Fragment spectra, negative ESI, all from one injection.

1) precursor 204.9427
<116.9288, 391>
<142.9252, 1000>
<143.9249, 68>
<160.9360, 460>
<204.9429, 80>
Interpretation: Likely inorganic or metal-containing ion. Retention time: 437 s. Energy setting: 40.

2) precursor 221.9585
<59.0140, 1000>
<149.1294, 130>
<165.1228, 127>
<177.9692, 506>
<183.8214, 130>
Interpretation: Losses from the precursor: CO2 to 177.9692. Retention time: 437 s. Energy setting: 40.

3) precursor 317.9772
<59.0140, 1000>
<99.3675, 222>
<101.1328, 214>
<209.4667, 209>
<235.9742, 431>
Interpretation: Likely salt cluster ion: C6H11NO8PNaK-. A better scan would help confirm this. Retention time: 437 s. Energy setting: 40.

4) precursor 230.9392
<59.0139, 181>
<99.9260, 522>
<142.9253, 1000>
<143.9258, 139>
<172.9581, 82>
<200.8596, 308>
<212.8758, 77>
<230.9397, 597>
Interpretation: Likely inorganic or metal-containing ion. The spectrum may be mixed. Retention time: 439 s. Energy setting: 40.

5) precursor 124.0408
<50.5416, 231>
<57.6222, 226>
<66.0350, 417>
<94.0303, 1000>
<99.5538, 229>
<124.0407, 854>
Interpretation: C6H6NO2-; most likely C6H7NO2 as [M-H]-. No structure assigned. Retention time: 439 s. Energy setting: 40.
Peaks:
124.0407: C6H6NO2- precursor
94.0303: C5H4NO- loss of CH2O
66.0350: C4H4N- loss of C2H2O2
Possible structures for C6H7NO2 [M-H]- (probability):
5-(hydroxymethyl)-1H-pyrrole-2-carbaldehyde, O=Cc1ccc(CO)[nH]1 33%
4-(hydroxymethyl)-1H-pyrrole-2-carbaldehyde, O=Cc1cc(CO)c[nH]1 11%
3-(hydroxymethyl)-1H-pyrrole-2-carbaldehyde, O=Cc1[nH]ccc1CO 3%
none of these 53%

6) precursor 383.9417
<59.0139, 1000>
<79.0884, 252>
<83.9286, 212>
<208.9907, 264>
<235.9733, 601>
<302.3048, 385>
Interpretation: Likely inorganic or metal-containing ion. A better scan would help confirm this. Retention time: 440 s. Energy setting: 40.

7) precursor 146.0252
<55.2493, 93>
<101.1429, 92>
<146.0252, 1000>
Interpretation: Ion formula probably C8H4NO2-. A better scan would help confirm this. Retention time: 440 s. Energy setting: 40.

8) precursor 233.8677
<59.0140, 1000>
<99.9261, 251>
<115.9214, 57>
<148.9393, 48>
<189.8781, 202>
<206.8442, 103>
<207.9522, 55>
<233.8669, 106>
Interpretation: Likely inorganic or metal-containing ion. Retention time: 441 s. Energy setting: 40.

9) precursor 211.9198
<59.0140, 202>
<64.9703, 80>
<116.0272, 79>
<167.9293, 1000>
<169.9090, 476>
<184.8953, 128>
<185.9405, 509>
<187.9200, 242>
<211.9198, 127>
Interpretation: Likely inorganic or metal-containing ion. Retention time: 441 s. Energy setting: 40.

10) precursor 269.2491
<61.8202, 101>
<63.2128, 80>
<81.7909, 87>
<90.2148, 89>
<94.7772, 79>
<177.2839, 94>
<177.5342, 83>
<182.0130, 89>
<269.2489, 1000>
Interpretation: Composition C17H33O2-; not identified further. A better scan would help confirm this. Retention time: 441 s. Energy setting: 40.

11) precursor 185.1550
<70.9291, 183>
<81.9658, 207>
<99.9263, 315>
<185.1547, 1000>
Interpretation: Composition C11H21O2-; not identified further. The spectrum may be mixed. Retention time: 441 s. Energy setting: 40.

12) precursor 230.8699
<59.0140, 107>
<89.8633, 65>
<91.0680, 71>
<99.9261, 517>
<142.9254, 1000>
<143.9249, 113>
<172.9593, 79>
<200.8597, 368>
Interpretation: Likely inorganic or metal-containing ion. Retention time: 441 s. Energy setting: 40.

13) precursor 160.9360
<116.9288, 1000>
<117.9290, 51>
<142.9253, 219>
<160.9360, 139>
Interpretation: Likely inorganic or metal-containing ion. Retention time: 444 s. Energy setting: 40.

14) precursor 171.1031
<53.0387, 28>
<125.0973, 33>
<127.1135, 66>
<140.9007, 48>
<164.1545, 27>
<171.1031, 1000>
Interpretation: Composition C9H15O3-; not identified further. Retention time: 444 s. Energy setting: 40.

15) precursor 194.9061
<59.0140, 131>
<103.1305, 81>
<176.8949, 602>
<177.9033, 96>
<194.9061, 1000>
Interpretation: Likely inorganic or metal-containing ion. Retention time: 446 s. Energy setting: 40.

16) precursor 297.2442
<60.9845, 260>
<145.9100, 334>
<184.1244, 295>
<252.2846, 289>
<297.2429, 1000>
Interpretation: Composition C18H33O3-; not identified further. Much of the strong signal is not assigned to this ion. Retention time: 447 s. Energy setting: 40.

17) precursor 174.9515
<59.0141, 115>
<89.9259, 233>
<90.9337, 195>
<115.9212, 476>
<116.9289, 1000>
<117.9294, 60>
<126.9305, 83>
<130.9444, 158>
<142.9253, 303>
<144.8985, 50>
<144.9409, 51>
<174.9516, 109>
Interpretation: Likely inorganic or metal-containing ion. The spectrum may be mixed. Retention time: 447 s. Energy setting: 40.

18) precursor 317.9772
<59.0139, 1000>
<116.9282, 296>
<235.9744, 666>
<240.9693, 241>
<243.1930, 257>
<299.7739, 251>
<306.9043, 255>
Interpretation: Likely salt cluster ion: C6H11NO8PNaK-. Retention time: 448 s. Energy setting: 40.

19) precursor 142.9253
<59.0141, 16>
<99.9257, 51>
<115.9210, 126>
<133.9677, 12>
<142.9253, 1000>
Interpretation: Ion formula probably C3BrN2-. A better scan would help confirm this. Retention time: 449 s. Energy setting: 40.

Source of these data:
Organism: Mus musculus
Acquired on: Thermo Q Exactive HF hybrid Orbitrap
Preparation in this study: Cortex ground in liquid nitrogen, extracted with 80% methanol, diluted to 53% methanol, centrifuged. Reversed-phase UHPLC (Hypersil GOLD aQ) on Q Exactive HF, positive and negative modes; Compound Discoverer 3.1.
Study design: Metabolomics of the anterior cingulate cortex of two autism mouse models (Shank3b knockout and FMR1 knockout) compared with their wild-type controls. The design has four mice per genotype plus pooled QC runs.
Genotype: wild type
Material: anterior cingulate cortex
Strain: FVB129 (wild-type control for FMR1)
This injection: sample source: Anterior Cingulate Cortex
Project: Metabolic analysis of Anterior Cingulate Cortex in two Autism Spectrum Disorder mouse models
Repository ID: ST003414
